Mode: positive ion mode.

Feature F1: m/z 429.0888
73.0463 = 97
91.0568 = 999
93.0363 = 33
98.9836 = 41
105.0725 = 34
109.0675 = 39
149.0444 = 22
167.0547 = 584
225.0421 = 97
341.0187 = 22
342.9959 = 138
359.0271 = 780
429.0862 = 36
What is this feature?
Likely siloxane background ion. Eluted at 16 s.

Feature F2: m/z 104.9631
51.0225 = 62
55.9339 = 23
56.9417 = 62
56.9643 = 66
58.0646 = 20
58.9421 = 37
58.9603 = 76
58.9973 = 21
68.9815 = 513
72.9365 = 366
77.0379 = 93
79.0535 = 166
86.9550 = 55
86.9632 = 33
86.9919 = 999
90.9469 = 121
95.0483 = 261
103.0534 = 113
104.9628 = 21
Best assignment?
Neutral losses: CH4O to 72.9365. No formula scored well. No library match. Eluted at 17 s.

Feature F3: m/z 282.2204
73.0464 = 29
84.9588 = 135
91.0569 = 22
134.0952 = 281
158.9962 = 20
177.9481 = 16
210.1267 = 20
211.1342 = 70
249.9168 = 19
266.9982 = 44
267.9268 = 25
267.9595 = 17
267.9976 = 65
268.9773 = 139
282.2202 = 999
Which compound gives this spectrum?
Ion formula C20H28N+; adduct and structure open. Eluted at 18 s.

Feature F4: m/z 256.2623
57.0693 = 162 = C4H9+
69.0691 = 47 = C5H9+
71.0485 = 51 = C4H7O+
71.0848 = 55 = C5H11+
74.0593 = 75 = C3H8NO+
83.0850 = 26 = C6H11+
84.9590 = 91
85.1002 = 31 = C6H13+
88.0749 = 200 = C4H10NO+
92.0828 = 32
102.0904 = 134 = C5H12NO+
116.1066 = 48 = C6H14NO+
169.9314 = 50
237.9069 = 34
256.2623 = 999 = precursor
Best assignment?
[M+H]+ of C16H33NO; probably Palmitamide, CCCCCCCCCCCCCCCC(N)=O or a near isomer. Class: Fatty Acyls. Eluted at 18 s.
Structure candidates for C16H33NO [M+H]+, most likely first: Palmitamide, CCCCCCCCCCCCCCCC(N)=O 0.85; something else 0.15

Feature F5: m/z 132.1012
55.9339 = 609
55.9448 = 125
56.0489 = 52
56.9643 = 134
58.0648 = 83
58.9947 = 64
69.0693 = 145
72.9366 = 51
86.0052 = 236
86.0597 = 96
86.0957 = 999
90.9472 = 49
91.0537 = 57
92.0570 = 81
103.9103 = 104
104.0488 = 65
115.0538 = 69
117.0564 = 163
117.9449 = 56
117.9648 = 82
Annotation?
[M+H]+ of C6H13NO2; a weak lead is Isoleucine, CCC(C)C(N)C(=O)O or something close to it. Some main peaks are unassigned, so the spectrum may be mixed. Eluted at 19 s.

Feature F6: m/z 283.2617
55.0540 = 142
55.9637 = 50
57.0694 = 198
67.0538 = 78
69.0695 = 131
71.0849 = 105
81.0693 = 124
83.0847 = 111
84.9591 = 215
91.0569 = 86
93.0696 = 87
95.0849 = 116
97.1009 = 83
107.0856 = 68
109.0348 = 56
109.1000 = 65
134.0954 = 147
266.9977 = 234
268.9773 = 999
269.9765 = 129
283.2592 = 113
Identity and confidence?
Ion formula C18H35O2+; adduct and structure open. Eluted at 20 s.

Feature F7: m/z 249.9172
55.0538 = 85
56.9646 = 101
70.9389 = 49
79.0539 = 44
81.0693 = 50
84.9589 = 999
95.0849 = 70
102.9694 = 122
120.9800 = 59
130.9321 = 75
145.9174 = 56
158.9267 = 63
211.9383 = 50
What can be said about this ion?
No formula scored well. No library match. Eluted at 21 s.

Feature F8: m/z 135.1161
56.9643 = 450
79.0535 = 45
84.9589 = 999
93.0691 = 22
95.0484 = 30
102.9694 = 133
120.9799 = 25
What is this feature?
Best ion formula, uncertain: C10H15+. This ion alone may not settle the call. Some main peaks are unassigned, so the spectrum may be mixed. Eluted at 21 s.

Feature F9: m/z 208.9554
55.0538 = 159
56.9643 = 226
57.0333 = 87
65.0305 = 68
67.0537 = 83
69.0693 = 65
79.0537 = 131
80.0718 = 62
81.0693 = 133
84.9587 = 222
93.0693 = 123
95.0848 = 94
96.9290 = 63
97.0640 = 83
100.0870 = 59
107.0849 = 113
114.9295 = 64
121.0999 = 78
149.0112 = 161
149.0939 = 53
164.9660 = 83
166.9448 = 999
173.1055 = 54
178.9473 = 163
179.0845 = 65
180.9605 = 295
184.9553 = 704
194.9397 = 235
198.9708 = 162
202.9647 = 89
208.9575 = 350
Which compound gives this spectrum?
Neutral losses: CO to 180.9605, C2H2O to 166.9448. No formula scored well. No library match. Eluted at 21 s.

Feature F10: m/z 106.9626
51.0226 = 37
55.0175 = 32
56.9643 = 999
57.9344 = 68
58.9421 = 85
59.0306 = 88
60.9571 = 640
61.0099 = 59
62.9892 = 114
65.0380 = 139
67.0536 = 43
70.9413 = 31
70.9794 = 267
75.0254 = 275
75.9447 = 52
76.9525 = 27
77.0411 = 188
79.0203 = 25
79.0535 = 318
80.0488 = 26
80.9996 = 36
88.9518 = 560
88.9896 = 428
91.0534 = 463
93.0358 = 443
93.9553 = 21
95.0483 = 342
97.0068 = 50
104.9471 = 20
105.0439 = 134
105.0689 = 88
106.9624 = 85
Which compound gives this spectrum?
Neutral losses: H2O to 88.9518, CH2O2 to 60.9571. No formula scored well. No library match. Eluted at 21 s.

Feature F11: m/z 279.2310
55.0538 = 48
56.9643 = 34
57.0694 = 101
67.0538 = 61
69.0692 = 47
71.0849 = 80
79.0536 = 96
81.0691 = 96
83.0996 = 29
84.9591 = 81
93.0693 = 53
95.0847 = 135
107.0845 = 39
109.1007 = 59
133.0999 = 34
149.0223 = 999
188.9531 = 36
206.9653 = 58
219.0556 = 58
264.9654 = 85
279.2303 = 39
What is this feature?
Ion formula C18H31O2+; adduct and structure open. Some main peaks are unassigned, so the spectrum may be mixed. Eluted at 23 s.

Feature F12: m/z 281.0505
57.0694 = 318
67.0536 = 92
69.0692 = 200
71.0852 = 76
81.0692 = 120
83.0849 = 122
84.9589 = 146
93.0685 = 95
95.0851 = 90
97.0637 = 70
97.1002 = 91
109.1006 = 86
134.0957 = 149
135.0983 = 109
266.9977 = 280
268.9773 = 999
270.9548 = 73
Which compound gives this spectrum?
Likely siloxane background ion. A better scan would help confirm this. Eluted at 23 s.

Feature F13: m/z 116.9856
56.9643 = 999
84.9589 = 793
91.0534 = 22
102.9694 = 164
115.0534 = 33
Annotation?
Likely inorganic or metal-containing ion. Eluted at 23 s.

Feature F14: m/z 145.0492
53.0381 = 392 = C4H5+ loss of C2H4O4
55.0174 = 220 = C3H3O+ loss of C3H6O3
55.0539 = 29
56.9643 = 239
57.0330 = 202 = C3H5O+ loss of C3H4O3
64.9497 = 39
65.0379 = 20
68.9966 = 23
69.0329 = 65 = C4H5O+ loss of C2H4O3
71.0121 = 92 = C3H3O2+ loss of C3H6O2
71.0485 = 466 = C4H7O+ loss of C2H2O3
73.0278 = 24
80.9443 = 150
81.0327 = 170 = C5H5O+ loss of CH2O2 + H2O
83.0120 = 480 = C4H3O2+ loss of C2H6O2
84.9589 = 289
85.0276 = 171 = C4H5O2+ loss of C2H4O2
88.0749 = 68
91.0536 = 64
98.9548 = 30
99.0432 = 832 = C5H7O2+ loss of CH2O2
101.0225 = 96 = C4H5O3+ loss of C2H4O
102.9694 = 41
105.0691 = 68
109.0275 = 23
115.0534 = 80
116.9652 = 400
117.0689 = 98
127.0380 = 121 = C6H7O3+ loss of H2O
130.0765 = 32
130.9809 = 999
145.0486 = 76 = precursor
Which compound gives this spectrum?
Ion formula C6H9O4+; adduct and structure open. Eluted at 23 s.

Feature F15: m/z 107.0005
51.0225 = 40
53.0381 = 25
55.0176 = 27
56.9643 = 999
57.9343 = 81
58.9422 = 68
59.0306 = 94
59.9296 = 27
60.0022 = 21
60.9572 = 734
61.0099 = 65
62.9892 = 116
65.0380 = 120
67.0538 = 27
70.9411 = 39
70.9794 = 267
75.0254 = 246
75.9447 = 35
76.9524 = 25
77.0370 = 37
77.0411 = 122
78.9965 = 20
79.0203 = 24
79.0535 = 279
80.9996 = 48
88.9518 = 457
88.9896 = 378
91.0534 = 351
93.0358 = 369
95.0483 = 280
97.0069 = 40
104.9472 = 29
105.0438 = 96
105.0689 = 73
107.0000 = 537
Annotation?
Neutral losses: H2O to 88.9896, 2 H2O to 70.9794. No formula scored well. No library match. Eluted at 23 s.

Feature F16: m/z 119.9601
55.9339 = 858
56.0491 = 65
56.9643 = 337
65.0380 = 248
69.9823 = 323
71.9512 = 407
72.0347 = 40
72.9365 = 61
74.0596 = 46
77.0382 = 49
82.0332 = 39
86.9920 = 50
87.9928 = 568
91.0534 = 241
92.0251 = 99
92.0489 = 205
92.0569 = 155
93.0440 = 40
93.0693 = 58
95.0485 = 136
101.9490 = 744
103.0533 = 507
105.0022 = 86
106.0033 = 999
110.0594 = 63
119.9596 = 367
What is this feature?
Neutral losses: H2O to 101.9490. No formula scored well. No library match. Eluted at 24 s.

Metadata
MS platform: Orbitrap Fusion Lumos
This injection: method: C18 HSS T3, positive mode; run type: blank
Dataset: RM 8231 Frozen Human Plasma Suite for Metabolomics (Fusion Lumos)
